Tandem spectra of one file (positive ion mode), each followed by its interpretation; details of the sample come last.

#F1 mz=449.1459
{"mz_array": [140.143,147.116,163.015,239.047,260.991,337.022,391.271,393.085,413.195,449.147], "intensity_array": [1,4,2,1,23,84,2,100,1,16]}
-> [M+H]+ of C19H30O8P2; best candidate, uncertain: CC(C)(C)c1ccc(OP2(=O)OCC3(COP(=O)(O)OC3)CO2)c(C(C)(C)C)c1. Elutes at 6.4 min.
Possible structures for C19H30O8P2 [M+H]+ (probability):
  0.51 CC(C)(C)c1ccc(OP2(=O)OCC3(COP(=O)(O)OC3)CO2)c(C(C)(C)C)c1
  0.49 not listed

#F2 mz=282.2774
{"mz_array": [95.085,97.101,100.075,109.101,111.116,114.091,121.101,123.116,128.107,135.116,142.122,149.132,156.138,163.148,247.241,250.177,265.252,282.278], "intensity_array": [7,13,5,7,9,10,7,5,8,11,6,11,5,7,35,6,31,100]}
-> A weak lead: FA 18:1 amide, C18H35NO, [M+H]+. Elutes at 5.4 min.

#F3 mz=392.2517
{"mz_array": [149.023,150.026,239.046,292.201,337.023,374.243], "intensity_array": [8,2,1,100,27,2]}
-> Best ion formula, uncertain: C21H34N3O4+. Elutes at 6.7 min.

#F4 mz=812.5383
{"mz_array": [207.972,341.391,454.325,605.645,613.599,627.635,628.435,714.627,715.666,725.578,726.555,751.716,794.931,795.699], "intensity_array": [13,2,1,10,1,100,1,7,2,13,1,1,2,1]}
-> Best ion formula, uncertain: C44H79NO10P+. Another ion of the same compound would help confirm this. Much of the strong signal is not assigned to this ion. Elutes at 5.7 min.

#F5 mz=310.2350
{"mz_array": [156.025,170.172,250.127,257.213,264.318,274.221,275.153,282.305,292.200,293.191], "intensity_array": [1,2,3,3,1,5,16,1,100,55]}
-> Best ion formula, uncertain: C18H32NO3+. Another ion of the same compound would help confirm this. Much of the strong signal is not assigned to this ion. Elutes at 6.9 min.

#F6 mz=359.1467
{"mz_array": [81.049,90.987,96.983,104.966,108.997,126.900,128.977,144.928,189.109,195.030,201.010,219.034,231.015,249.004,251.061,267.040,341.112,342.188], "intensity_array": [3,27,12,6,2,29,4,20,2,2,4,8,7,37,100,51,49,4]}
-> Best ion formula, uncertain: C20H23O6+. This scan alone may not settle the call. Much of the strong signal is not assigned to this ion. Elutes at 6.0 min.

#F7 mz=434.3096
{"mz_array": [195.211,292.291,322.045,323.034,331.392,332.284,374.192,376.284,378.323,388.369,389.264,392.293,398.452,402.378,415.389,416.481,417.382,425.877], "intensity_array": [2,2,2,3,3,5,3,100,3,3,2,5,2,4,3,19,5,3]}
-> Best ion formula, uncertain: C23H40N5O3+. This scan alone may not settle the call. Elutes at 6.9 min.

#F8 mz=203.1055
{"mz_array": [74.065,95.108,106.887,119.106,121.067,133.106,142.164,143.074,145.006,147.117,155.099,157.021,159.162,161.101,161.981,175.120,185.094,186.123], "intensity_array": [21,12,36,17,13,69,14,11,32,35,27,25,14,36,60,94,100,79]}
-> Composition C13H15O2+; not identified further. This scan alone may not settle the call. Much of the strong signal is not assigned to this ion. Elutes at 6.7 min.

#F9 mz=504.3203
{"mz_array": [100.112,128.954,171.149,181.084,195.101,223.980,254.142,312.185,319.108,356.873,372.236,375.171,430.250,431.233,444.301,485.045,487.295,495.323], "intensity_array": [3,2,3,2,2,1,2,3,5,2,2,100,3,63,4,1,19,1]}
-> Best ion formula, uncertain: C29H47NO4P+. Elutes at 5.5 min.
Possible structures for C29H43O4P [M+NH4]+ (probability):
  0.47 CC(C)(C)c1cc2c(c(C(C)(C)C)c1)OP(=O)(O)Oc1c(cc(C(C)(C)C)cc1C(C)(C)C)C2
  0.53 not listed

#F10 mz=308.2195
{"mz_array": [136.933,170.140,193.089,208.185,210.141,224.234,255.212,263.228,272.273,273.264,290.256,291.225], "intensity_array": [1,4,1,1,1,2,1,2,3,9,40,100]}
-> Composition C18H30NO3+; not identified further. This scan alone may not settle the call. Much of the strong signal is not assigned to this ion. Elutes at 6.9 min.

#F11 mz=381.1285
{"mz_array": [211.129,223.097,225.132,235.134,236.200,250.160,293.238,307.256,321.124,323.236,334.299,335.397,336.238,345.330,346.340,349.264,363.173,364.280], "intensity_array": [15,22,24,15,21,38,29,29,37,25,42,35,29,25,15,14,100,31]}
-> Best ion formula, uncertain: C20H22NaO6+. Elutes at 5.9 min.

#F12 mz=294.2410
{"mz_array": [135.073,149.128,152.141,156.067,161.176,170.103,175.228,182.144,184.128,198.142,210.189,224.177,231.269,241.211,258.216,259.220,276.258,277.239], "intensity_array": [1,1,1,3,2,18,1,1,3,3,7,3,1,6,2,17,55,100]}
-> Composition C18H32NO2+; not identified further. This scan alone may not settle the call. Elutes at 6.2 min.

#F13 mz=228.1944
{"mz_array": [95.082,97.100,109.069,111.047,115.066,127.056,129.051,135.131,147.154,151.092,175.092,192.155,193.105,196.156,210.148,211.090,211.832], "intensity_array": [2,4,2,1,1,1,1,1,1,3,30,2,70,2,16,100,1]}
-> Composition C13H26NO2+; not identified further. This scan alone may not settle the call. Much of the strong signal is not assigned to this ion. Elutes at 5.6 min.

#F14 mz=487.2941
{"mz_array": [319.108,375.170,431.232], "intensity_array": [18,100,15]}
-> [M+H]+ of C29H43O4P; best candidate, uncertain: CC(C)(C)c1cc2c(c(C(C)(C)C)c1)OP(=O)(O)Oc1c(cc(C(C)(C)C)cc1C(C)(C)C)C2. Likely class: Organic phosphoric acids and derivatives. Elutes at 6.6 min.
Possible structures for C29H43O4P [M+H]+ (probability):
  0.53 CC(C)(C)c1cc2c(c(C(C)(C)C)c1)OP(=O)(O)Oc1c(cc(C(C)(C)C)cc1C(C)(C)C)C2
  0.04 CC(C)(C)c1ccc2c(C(C)(C)C)c1Cc1c(C(C)(C)C)ccc(c1C(C)(C)C)OP(=O)(O)O2
  0.04 COP1(=O)Oc2c(cc(C(C)(C)C)cc2C(C)(C)C)-c2cc(C(C)(C)C)cc(C(C)(C)C)c2O1
  0.04 CC(C)(C)c1cc2c(c(C(C)(C)C)c1)Cc1c(cc(C(C)(C)C)cc1C(C)(C)C)OP(=O)(O)O2
  0.35 not listed

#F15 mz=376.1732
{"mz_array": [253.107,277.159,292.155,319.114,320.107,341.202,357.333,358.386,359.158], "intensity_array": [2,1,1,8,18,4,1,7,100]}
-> Best ion formula, uncertain: C20H26NO6+. This scan alone may not settle the call. Much of the strong signal is not assigned to this ion. Elutes at 6.0 min.

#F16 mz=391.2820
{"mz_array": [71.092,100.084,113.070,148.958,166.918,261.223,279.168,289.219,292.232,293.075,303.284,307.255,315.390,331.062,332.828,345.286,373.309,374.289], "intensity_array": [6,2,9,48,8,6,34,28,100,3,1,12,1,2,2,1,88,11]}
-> Best ion formula, uncertain: C24H39O4+. This scan alone may not settle the call. Much of the strong signal is not assigned to this ion. Elutes at 5.7 min.

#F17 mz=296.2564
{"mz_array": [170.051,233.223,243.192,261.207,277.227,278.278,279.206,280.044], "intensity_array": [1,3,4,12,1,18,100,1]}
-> Composition C18H34NO2+; not identified further. This scan alone may not settle the call. Much of the strong signal is not assigned to this ion. Elutes at 6.6 min.

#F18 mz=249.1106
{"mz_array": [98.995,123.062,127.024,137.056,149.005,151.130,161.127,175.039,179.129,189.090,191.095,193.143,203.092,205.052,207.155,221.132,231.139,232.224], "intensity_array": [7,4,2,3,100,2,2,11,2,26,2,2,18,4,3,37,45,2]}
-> Composition C14H17O4+; not identified further. This scan alone may not settle the call. Much of the strong signal is not assigned to this ion. Elutes at 5.7 min.

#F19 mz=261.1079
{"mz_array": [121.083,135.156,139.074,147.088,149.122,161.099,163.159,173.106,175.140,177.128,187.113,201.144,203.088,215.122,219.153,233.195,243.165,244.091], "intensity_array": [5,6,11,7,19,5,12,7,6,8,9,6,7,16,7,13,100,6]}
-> Best ion formula, uncertain: C13H18NaO4+. Another ion of the same compound would help confirm this. Much of the strong signal is not assigned to this ion. Elutes at 6.2 min.

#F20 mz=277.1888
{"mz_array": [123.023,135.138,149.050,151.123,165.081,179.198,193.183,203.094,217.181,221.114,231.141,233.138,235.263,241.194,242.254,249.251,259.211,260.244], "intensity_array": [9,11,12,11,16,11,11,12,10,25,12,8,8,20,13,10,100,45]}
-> Best ion formula, uncertain: C16H25N2O2+. This scan alone may not settle the call. Much of the strong signal is not assigned to this ion. Elutes at 6.3 min.

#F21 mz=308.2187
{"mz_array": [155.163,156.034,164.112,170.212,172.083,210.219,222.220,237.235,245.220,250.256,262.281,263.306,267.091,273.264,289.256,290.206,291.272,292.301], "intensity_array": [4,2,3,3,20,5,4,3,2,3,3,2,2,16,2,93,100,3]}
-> Composition C18H30NO3+; not identified further. This scan alone may not settle the call. Much of the strong signal is not assigned to this ion. Elutes at 5.3 min.

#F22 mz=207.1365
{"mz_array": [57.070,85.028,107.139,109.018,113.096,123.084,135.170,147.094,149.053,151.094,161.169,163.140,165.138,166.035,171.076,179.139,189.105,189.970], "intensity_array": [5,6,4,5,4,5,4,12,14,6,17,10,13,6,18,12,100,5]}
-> Composition C13H19O2+; not identified further. This scan alone may not settle the call. Much of the strong signal is not assigned to this ion. Elutes at 5.8 min.

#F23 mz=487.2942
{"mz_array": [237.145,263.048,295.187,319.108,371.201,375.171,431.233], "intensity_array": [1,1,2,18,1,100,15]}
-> [M+H]+ of C29H43O4P; best candidate, uncertain: CC(C)(C)c1cc2c(c(C(C)(C)C)c1)OP(=O)(O)Oc1c(cc(C(C)(C)C)cc1C(C)(C)C)C2. Likely class: Organic phosphoric acids and derivatives. Elutes at 5.6 min.
Possible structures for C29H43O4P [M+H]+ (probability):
  0.53 CC(C)(C)c1cc2c(c(C(C)(C)C)c1)OP(=O)(O)Oc1c(cc(C(C)(C)C)cc1C(C)(C)C)C2
  0.04 CC(C)(C)c1ccc2c(C(C)(C)C)c1Cc1c(C(C)(C)C)ccc(c1C(C)(C)C)OP(=O)(O)O2
  0.04 COP1(=O)Oc2c(cc(C(C)(C)C)cc2C(C)(C)C)-c2cc(C(C)(C)C)cc(C(C)(C)C)c2O1
  0.04 CC(C)(C)c1cc2c(c(C(C)(C)C)c1)Cc1c(cc(C(C)(C)C)cc1C(C)(C)C)OP(=O)(O)O2
  0.35 not listed

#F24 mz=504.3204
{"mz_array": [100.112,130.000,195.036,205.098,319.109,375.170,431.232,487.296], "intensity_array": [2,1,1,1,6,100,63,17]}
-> Best ion formula, uncertain: C29H47NO4P+. Elutes at 6.5 min.
Possible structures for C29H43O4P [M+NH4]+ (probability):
  0.47 CC(C)(C)c1cc2c(c(C(C)(C)C)c1)OP(=O)(O)Oc1c(cc(C(C)(C)C)cc1C(C)(C)C)C2
  0.53 not listed

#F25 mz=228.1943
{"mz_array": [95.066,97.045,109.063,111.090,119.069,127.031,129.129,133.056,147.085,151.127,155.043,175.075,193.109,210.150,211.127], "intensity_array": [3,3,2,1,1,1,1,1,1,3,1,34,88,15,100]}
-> Best ion formula, uncertain: C13H26NO2+. This scan alone may not settle the call. Much of the strong signal is not assigned to this ion. Elutes at 6.6 min.

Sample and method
Source: Homo sapiens
Mass spectrometer: LTQ Orbitrap Velos
Method: lipidomics, positive mode
Material: Calu-3 2B4 cells
Treatment: MERS-CoV expressing RFP infection
Time: 7 hours
Data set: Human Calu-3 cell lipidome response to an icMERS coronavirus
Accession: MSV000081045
